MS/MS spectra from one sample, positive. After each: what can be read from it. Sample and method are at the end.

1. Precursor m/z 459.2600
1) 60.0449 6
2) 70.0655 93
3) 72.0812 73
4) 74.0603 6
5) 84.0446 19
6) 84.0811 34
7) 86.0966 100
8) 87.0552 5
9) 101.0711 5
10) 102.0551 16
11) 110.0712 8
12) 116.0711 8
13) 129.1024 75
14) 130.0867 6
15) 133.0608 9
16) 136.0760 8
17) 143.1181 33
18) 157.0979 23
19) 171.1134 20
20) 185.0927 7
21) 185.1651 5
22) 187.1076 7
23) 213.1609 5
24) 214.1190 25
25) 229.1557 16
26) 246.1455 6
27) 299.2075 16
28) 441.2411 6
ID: Ion formula probably C24H35N4O5+. This spectrum alone may not be enough to confirm it. (p = 0.58). RT 2.0 min.
Chance of each structure for C24H34N4O5 [M+H]+: 0.12 CC(C)C(N)C(=O)N1CCCC1C(=O)N1CCCC1C(=O)NC(Cc1ccccc1)C(=O)O (in silico) | 0.88 none of these
Peak assignments: 299.2075 = C14H27N4O3+ | 246.1455 = C10H20N3O4+ | 229.1557 = C11H21N2O3+ | 214.1190 = C9H16N3O3+ | 213.1609 = C11H21N2O2+ | 187.1076 = C8H15N2O3+ | 185.1651 = C10H21N2O+ | 185.0927 = C8H13N2O3+ | 171.1134 = C8H15N2O2+ | 157.0979 = C7H13N2O2+ | 143.1181 = C7H15N2O+ | 136.0760 = C8H10NO+ | 133.0608 = C4H9N2O3+ | 130.0867 = C6H12NO2+ | 116.0711 = C5H10NO2+ | 110.0712 = C5H8N3+ | 102.0551 = C4H8NO2+ | 101.0711 = C4H9N2O+ | 87.0552 = C3H7N2O+ | 86.0966 = C5H12N+ | 84.0811 = C5H10N+ | 84.0446 = C4H6NO+ | 74.0603 = C3H8NO+ | 72.0812 = C4H10N+ | 70.0655 = C4H8N+ | 60.0449 = C2H6NO+

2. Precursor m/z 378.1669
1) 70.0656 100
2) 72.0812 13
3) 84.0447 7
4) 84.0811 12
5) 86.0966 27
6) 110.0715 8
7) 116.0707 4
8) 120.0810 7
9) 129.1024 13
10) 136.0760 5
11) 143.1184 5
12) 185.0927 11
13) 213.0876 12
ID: [M+H]+ of C18H23N3O6; probably Pro-Asp-Phe, O=C(O)CC(NC(=O)C1CCCN1)C(=O)NC(Cc1ccccc1)C(=O)O or a near isomer. (p = 0.75). RT 2.0 min.
Chance of each structure for C18H23N3O6 [M+H]+: 0.75 Pro-Asp-Phe, O=C(O)CC(NC(=O)C1CCCN1)C(=O)NC(Cc1ccccc1)C(=O)O | 0.25 none of these
Peak assignments: 213.0876 = C9H13N2O4+ | 185.0927 = C8H13N2O3+ | 143.1184 = C7H15N2O+ | 136.0760 = C8H10NO+ | 120.0810 = C8H10N+ | 116.0707 = C5H10NO2+ | 110.0715 = C5H8N3+ | 86.0966 = C5H12N+ | 84.0811 = C5H10N+ | 84.0447 = C4H6NO+ | 72.0812 = C4H10N+ | 70.0656 = C4H8N+

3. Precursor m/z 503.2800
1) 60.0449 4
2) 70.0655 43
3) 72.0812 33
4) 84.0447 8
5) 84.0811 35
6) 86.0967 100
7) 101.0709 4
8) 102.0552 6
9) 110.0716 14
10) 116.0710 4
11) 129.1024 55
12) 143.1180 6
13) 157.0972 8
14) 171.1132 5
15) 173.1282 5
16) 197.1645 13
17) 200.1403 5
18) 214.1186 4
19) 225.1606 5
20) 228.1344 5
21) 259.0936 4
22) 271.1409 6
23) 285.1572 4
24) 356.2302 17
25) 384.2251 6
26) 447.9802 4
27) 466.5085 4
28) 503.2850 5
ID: Ion C21H39N6O8+, likely [M+H]+ of C21H38N6O8; structure open. A better scan would help confirm this. (p = 0.74). RT 2.0 min.
Chance of each structure for C21H38N6O8 [M+H]+: 0.16 CC(NC(=O)C(N)CCC(N)=O)C(=O)NC(C(=O)NC(CO)C(=O)NC(C(=O)O)C(C)C)C(C)C (in silico) | 0.84 none of these
Peak assignments: 503.2850 = C21H39N6O8+ precursor | 384.2251 = C17H30N5O5+ | 356.2302 = C16H30N5O4+ | 271.1409 = C11H19N4O4+ | 228.1344 = C10H18N3O3+ | 225.1606 = C12H21N2O2+ | 214.1186 = C9H16N3O3+ | 200.1403 = C9H18N3O2+ | 197.1645 = C11H21N2O+ | 173.1282 = C8H17N2O2+ | 171.1132 = C8H15N2O2+ | 157.0972 = C7H13N2O2+ | 143.1180 = C7H15N2O+ | 116.0710 = C5H10NO2+ | 110.0716 = C5H8N3+ | 102.0552 = C4H8NO2+ | 101.0709 = C4H9N2O+ | 86.0967 = C5H12N+ | 84.0811 = C5H10N+ | 84.0447 = C4H6NO+ | 72.0812 = C4H10N+ | 70.0655 = C4H8N+ | 60.0449 = C2H6NO+

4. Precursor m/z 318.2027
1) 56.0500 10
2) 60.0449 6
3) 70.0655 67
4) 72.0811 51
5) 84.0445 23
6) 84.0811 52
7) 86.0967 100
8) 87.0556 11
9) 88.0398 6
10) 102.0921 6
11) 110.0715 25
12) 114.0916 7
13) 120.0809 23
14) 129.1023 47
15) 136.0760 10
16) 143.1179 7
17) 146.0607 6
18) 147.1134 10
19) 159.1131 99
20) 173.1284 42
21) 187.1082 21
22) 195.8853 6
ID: Tentatively Ser-Val-Leu, CC(C)CC(NC(=O)C(NC(=O)C(N)CO)C(C)C)C(=O)O or a related isomer (C14H27N3O5, [M+H]+). (p = 0.51). RT 2.0 min.
Chance of each structure for C14H27N3O5 [M+H]+: 0.20 Ser-Val-Ile, CCC(C)C(NC(=O)C(NC(=O)C(N)CO)C(C)C)C(=O)O | 0.15 Ser-Val-Leu, CC(C)CC(NC(=O)C(NC(=O)C(N)CO)C(C)C)C(=O)O | 0.07 Ser-Leu-Val, CC(C)CC(NC(=O)C(N)CO)C(=O)NC(C(=O)O)C(C)C | 0.58 none of these
Peak assignments: 187.1082 = C8H15N2O3+ | 173.1284 = C8H17N2O2+ | 159.1131 = C7H15N2O2+ | 147.1134 = C6H15N2O2+ | 146.0607 = C9H8NO+ | 143.1179 = C7H15N2O+ | 136.0760 = C8H10NO+ | 120.0809 = C8H10N+ | 114.0916 = C6H12NO+ | 110.0715 = C5H8N3+ | 102.0921 = C5H12NO+ | 88.0398 = C3H6NO2+ | 87.0556 = C3H7N2O+ | 86.0967 = C5H12N+ | 84.0811 = C5H10N+ | 84.0445 = C4H6NO+ | 72.0811 = C4H10N+ | 70.0655 = C4H8N+ | 60.0449 = C2H6NO+ | 56.0500 = C3H6N+

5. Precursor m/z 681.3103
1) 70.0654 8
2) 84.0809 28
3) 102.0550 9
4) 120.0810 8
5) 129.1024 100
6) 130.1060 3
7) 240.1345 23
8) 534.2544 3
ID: Ion C30H45N6O12+, likely [M+H]+ of C30H44N6O12; structure open. A better scan would help confirm this. (p = 0.84). RT 2.1 min.
Peak assignments: 240.1345 = C11H18N3O3+ | 120.0810 = C8H10N+ | 102.0550 = C4H8NO2+ | 84.0809 = C5H10N+ | 70.0654 = C4H8N+

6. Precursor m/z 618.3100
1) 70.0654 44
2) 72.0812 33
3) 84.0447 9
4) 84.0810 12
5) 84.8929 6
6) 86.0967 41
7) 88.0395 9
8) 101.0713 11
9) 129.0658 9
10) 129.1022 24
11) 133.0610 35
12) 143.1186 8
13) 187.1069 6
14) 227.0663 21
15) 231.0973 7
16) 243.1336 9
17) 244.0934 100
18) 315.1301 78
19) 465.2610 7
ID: Ion C25H44N7O11+, likely [M+H]+ of C25H43N7O11; structure open. Likely class: Carboxylic acids and derivatives. (p = 0.88). RT 2.1 min.
Chance of each structure for C25H43N7O11 [M+H]+: 0.15 CC(NC(=O)C(CCC(N)=O)NC(=O)C(N)CC(=O)O)C(=O)NC(C(=O)NC(CO)C(=O)NC(C(=O)O)C(C)C)C(C)C (in silico) | 0.85 none of these
Peak assignments: 243.1336 = C11H19N2O4+ | 231.0973 = C9H15N2O5+ | 227.0663 = C9H11N2O5+ | 143.1186 = C7H15N2O+ | 133.0610 = C4H9N2O3+ | 129.0658 = C5H9N2O2+ | 101.0713 = C4H9N2O+ | 88.0395 = C3H6NO2+ | 86.0967 = C5H12N+ | 84.0810 = C5H10N+ | 84.0447 = C4H6NO+ | 72.0812 = C4H10N+ | 70.0654 = C4H8N+

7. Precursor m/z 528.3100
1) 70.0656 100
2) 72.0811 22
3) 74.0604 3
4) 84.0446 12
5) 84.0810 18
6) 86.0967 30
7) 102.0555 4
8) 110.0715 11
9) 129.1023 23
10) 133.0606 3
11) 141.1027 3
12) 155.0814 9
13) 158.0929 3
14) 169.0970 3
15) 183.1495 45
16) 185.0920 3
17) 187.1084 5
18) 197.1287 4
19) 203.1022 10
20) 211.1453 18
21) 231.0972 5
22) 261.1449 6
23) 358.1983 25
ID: Small ions: 110.0715 C5H8N3+, 86.0967 C5H12N+, 84.0810 C5H10N+, 84.0446 C4H6NO+, 72.0811 C4H10N+, 70.0656 C4H8N+. Commonly read as 86.0967 (leucine or isoleucine immonium), 84.0810 (lysine or pipecolate immonium), 70.0656 (proline immonium), though other structures fit. Tentative formulas, best first: C26H46N3O6S+ (100% of fragment height). RT 2.1 min.

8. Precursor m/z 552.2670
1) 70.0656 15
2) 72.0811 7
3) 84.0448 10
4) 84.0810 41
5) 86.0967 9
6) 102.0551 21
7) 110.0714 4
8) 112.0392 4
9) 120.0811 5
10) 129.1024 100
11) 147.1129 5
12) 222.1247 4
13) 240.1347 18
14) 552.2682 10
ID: Ion formula C25H38N5O9+; adduct and structure open. Likely class: Polypeptides. A better scan would help confirm this. (p = 0.94). RT 2.1 min.
Peak assignments: 552.2682 = C25H38N5O9+ precursor | 240.1347 = C11H18N3O3+ | 222.1247 = C11H16N3O2+ | 147.1129 = C6H15N2O2+ | 120.0811 = C8H10N+ | 112.0392 = C5H6NO2+ | 110.0714 = C5H8N3+ | 102.0551 = C4H8NO2+ | 86.0967 = C5H12N+ | 84.0810 = C5H10N+ | 84.0448 = C4H6NO+ | 72.0811 = C4H10N+ | 70.0656 = C4H8N+

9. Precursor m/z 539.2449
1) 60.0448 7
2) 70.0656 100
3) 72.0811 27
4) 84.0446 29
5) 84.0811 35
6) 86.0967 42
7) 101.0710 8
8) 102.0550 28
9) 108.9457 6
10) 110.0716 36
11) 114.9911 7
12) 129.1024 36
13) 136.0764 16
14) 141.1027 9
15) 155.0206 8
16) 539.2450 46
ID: Small ions: 141.1027 C7H13N2O+, 136.0764 C8H10NO+, 110.0716 C5H8N3+, 102.0550 C4H8NO2+, 101.0710 C4H9N2O+, 86.0967 C5H12N+, 84.0811 C5H10N+, 84.0446 C4H6NO+, 72.0811 C4H10N+, 70.0656 C4H8N+, 60.0448 C2H6NO+. Commonly read as 136.0764 (tyrosine immonium), 110.0716 (histidine immonium), 86.0967 (leucine or isoleucine immonium), though other structures fit. Tentative formulas, best first: C35H31N4O2+ (89% of fragment height). RT 2.1 min.

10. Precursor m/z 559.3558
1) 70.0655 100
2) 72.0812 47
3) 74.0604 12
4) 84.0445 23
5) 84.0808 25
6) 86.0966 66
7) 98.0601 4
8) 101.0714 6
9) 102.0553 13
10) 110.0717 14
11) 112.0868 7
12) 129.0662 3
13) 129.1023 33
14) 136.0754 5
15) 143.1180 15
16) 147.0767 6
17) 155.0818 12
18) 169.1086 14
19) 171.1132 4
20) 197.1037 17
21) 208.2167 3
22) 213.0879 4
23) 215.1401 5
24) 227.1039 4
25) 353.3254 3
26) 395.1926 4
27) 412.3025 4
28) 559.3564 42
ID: Small ions: 169.1086 C7H13N4O+, 155.0818 C7H11N2O2+, 147.0767 C5H11N2O3+, 143.1180 C7H15N2O+, 112.0868 C5H10N3+, 102.0553 C4H8NO2+, 101.0714 C4H9N2O+, 86.0966 C5H12N+, 84.0808 C5H10N+, 84.0445 C4H6NO+, 74.0604 C3H8NO+, 72.0812 C4H10N+, 70.0655 C4H8N+. Commonly read as 86.0966 (leucine or isoleucine immonium), 84.0808 (lysine or pipecolate immonium), 84.0445 (glutamate or glutamine fragment), though other structures fit. RT 2.1 min.

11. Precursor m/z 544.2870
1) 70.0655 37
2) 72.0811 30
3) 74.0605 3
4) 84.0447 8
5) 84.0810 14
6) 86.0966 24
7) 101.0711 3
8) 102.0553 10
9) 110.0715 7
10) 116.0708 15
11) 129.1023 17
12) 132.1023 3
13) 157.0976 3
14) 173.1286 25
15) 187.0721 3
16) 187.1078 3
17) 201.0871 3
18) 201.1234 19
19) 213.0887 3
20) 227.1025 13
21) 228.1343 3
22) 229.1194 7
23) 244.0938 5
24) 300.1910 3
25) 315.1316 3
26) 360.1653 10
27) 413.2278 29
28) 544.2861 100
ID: Small ions: 173.1286 C8H17N2O2+, 157.0976 C7H13N2O2+, 132.1023 C6H14NO2+, 116.0708 C5H10NO2+, 110.0715 C5H8N3+, 102.0553 C4H8NO2+, 101.0711 C4H9N2O+, 86.0966 C5H12N+, 84.0810 C5H10N+, 84.0447 C4H6NO+, 74.0605 C3H8NO+, 72.0811 C4H10N+, 70.0655 C4H8N+. Commonly read as 110.0715 (histidine immonium), 86.0966 (leucine or isoleucine immonium), 84.0810 (lysine or pipecolate immonium), though other structures fit. Tentative formulas, best first: C25H42N3O10+ (100% of fragment height). RT 2.2 min.

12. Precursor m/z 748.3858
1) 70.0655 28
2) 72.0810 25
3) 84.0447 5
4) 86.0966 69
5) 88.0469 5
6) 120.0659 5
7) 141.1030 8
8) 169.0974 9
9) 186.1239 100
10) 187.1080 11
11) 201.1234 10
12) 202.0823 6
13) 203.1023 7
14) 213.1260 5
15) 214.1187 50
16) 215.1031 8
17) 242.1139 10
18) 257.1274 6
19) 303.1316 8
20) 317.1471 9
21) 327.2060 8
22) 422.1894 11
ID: Small ions: 169.0974 C8H13N2O2+, 141.1030 C7H13N2O+, 86.0966 C5H12N+, 72.0810 C4H10N+, 70.0655 C4H8N+. Commonly read as 86.0966 (leucine or isoleucine immonium), 70.0655 (proline immonium), though other structures fit. Tentative formulas, best first: C34H58N3O15+ (97% of fragment height). RT 2.2 min.

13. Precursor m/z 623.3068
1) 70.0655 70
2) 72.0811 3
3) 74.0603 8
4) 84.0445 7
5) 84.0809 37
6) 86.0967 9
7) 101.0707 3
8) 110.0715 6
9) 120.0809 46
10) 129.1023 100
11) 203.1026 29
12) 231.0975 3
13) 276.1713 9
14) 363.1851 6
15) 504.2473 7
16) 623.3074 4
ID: Ion formula probably C28H43N6O10+. A better scan would help confirm this. (p = 0.55). RT 2.2 min.
Peak assignments: 623.3074 = C28H43N6O10+ precursor | 504.2473 = C24H34N5O7+ | 363.1851 = C9H27N6O9+ | 276.1713 = C15H22N3O2+ | 203.1026 = C8H15N2O4+ | 120.0809 = C8H10N+ | 110.0715 = C5H8N3+ | 86.0967 = C5H12N+ | 84.0809 = C5H10N+ | 84.0445 = C4H6NO+ | 74.0603 = C3H8NO+ | 70.0655 = C4H8N+

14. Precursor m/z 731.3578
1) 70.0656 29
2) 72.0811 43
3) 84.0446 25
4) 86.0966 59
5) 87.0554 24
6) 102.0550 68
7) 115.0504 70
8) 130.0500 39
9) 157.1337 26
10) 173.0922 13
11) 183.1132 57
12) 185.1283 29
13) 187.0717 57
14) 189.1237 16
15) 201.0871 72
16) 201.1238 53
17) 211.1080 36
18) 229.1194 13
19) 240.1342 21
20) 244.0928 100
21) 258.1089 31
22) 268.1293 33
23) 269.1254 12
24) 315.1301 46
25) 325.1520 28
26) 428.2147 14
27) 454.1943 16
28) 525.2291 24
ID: Ion C30H51N8O13+, likely [M+H]+ of C30H50N8O13; structure open. Likely class: Polypeptides. (p = 0.84). RT 2.2 min.
Peak assignments: 268.1293 = C12H18N3O4+ | 258.1089 = C10H16N3O5+ | 244.0928 = C9H14N3O5+ | 240.1342 = C11H18N3O3+ | 211.1080 = C10H15N2O3+ | 201.1238 = C9H17N2O3+ | 201.0871 = C8H13N2O4+ | 189.1237 = C8H17N2O3+ | 187.0717 = C7H11N2O4+ | 185.1283 = C9H17N2O2+ | 183.1132 = C9H15N2O2+ | 173.0922 = C7H13N2O3+ | 157.1337 = C8H17N2O+ | 130.0500 = C5H8NO3+ | 115.0504 = C4H7N2O2+ | 102.0550 = C4H8NO2+ | 87.0554 = C3H7N2O+ | 86.0966 = C5H12N+ | 84.0446 = C4H6NO+ | 72.0811 = C4H10N+ | 70.0656 = C4H8N+

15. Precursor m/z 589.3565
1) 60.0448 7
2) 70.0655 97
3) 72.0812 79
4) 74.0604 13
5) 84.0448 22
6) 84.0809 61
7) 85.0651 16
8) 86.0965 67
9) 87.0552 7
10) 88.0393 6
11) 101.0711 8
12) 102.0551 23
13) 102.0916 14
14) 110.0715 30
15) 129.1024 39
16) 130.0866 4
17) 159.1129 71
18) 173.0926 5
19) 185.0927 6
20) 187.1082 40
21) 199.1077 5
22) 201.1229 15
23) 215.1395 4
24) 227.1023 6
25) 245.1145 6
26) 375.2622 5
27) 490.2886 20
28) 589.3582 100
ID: Small ions: 159.1129 C7H15N2O2+, 110.0715 C5H8N3+, 102.0916 C5H12NO+, 102.0551 C4H8NO2+, 101.0711 C4H9N2O+, 88.0393 C3H6NO2+, 87.0552 C3H7N2O+, 86.0965 C5H12N+, 85.0651 C5H9O+, 84.0809 C5H10N+, 84.0448 C4H6NO+, 74.0604 C3H8NO+, 72.0812 C4H10N+, 70.0655 C4H8N+, 60.0448 C2H6NO+. Commonly read as 110.0715 (histidine immonium), 86.0965 (leucine or isoleucine immonium), 84.0809 (lysine or pipecolate immonium), though other structures fit. Tentative formulas, best first: C26H49N6O9+ (100% of fragment height). RT 2.3 min.

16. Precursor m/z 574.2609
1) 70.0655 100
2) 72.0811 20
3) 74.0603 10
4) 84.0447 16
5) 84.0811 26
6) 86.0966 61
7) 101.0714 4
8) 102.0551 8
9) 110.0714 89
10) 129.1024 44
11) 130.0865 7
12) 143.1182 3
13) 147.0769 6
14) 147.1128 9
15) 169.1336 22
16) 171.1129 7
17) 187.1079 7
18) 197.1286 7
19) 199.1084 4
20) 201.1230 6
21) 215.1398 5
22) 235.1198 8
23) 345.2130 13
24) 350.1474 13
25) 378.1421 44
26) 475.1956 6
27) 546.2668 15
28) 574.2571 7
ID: Ion formula probably C24H37N7NaO8+. Another ion of the same compound would help confirm this. (p = 0.75). RT 2.3 min.
Peak assignments: 574.2571 = C24H37N7NaO8+ precursor | 546.2668 = C23H37N7NaO7+ | 345.2130 = C15H29N4O5+ | 235.1198 = C11H15N4O2+ | 215.1398 = C10H19N2O3+ | 201.1230 = C9H17N2O3+ | 197.1286 = C10H17N2O2+ | 187.1079 = C8H15N2O3+ | 171.1129 = C8H15N2O2+ | 169.1336 = C9H17N2O+ | 147.1128 = C6H15N2O2+ | 147.0769 = C5H11N2O3+ | 130.0865 = C6H12NO2+ | 110.0714 = C5H8N3+ | 102.0551 = C4H8NO2+ | 86.0966 = C5H12N+ | 84.0811 = C5H10N+ | 84.0447 = C4H6NO+ | 74.0603 = C3H8NO+ | 72.0811 = C4H10N+ | 70.0655 = C4H8N+

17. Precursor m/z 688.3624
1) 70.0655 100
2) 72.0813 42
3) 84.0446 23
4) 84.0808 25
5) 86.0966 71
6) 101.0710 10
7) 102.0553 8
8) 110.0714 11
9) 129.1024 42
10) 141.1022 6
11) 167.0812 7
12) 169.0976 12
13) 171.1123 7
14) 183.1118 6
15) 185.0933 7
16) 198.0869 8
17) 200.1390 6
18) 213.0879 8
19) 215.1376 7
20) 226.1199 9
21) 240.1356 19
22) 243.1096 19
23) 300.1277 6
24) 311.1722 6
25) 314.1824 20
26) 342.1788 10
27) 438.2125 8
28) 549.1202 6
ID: Small ions: 169.0976 C8H13N2O2+, 110.0714 C5H8N3+, 102.0553 C4H8NO2+, 101.0710 C4H9N2O+, 86.0966 C5H12N+, 84.0808 C5H10N+, 84.0446 C4H6NO+, 72.0813 C4H10N+, 70.0655 C4H8N+. Commonly read as 86.0966 (leucine or isoleucine immonium), 84.0808 (lysine or pipecolate immonium), 84.0446 (glutamate or glutamine fragment), though other structures fit. RT 2.3 min.

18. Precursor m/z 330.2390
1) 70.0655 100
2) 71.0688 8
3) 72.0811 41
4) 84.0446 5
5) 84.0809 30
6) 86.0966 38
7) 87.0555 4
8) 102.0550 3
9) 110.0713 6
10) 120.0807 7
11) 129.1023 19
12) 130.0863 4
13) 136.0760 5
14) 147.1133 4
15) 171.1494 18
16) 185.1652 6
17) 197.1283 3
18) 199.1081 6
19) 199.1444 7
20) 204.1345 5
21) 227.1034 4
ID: Ion C16H32N3O4+, likely [M+H]+ of C16H31N3O4; structure open. (p = 0.97). RT 2.5 min.
Chance of each structure for C16H31N3O4 [M+H]+: 0.11 Val-Val-Ile, CCC(C)C(NC(=O)C(NC(=O)C(N)C(C)C)C(C)C)C(=O)O | 0.89 none of these
Peak assignments: 204.1345 = C8H18N3O3+ | 199.1444 = C10H19N2O2+ | 199.1081 = C9H15N2O3+ | 185.1652 = C10H21N2O+ | 171.1494 = C9H19N2O+ | 147.1133 = C6H15N2O2+ | 136.0760 = C8H10NO+ | 130.0863 = C6H12NO2+ | 120.0807 = C8H10N+ | 110.0713 = C5H8N3+ | 86.0966 = C5H12N+ | 84.0809 = C5H10N+ | 84.0446 = C4H6NO+ | 72.0811 = C4H10N+ | 70.0655 = C4H8N+

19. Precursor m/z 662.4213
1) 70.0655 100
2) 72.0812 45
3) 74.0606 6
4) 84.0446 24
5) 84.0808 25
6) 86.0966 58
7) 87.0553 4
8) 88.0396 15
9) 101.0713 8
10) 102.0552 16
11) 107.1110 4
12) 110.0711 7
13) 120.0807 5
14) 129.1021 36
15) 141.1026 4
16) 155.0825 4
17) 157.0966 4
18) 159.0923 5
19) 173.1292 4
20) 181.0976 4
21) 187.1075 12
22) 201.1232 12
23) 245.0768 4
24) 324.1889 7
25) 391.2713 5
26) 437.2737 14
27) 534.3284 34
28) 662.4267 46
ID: Ion formula probably C31H57N7NaO7+. (p = 0.68). RT 2.5 min.
Peak assignments: 662.4267 = C31H57N7NaO7+ precursor | 201.1232 = C9H17N2O3+ | 187.1075 = C8H15N2O3+ | 159.0923 = C10H11N2+ | 157.0966 = C7H13N2O2+ | 141.1026 = C7H13N2O+ | 120.0807 = C8H10N+ | 110.0711 = C5H8N3+ | 102.0552 = C4H8NO2+ | 101.0713 = C4H9N2O+ | 88.0396 = C3H6NO2+ | 87.0553 = C3H7N2O+ | 86.0966 = C5H12N+ | 84.0808 = C5H10N+ | 84.0446 = C4H6NO+ | 74.0606 = C3H8NO+ | 72.0812 = C4H10N+ | 70.0655 = C4H8N+

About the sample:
Sample origin: Mus musculus
Instrument: Q Exactive
Study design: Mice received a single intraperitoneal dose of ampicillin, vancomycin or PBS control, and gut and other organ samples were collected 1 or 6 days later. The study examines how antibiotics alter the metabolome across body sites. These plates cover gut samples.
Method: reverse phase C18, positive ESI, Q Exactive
Extract: methanol-water (1:1)
Project: ABX 3D Mouse Plates 1-16
